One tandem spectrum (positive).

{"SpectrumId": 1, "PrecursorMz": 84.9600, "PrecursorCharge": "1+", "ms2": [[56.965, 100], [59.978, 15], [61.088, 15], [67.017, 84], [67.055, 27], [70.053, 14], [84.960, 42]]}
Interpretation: Precursor loses CO to 56.965. It comes off at 14.7 min.

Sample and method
Organisms in the study include: Bacteria, Fungi
Mass spectrometer: Q Exactive Plus
Preparation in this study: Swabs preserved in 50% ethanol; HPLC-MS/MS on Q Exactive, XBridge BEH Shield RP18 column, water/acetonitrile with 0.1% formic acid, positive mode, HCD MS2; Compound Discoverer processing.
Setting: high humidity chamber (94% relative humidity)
Material: building material coupon swab
Data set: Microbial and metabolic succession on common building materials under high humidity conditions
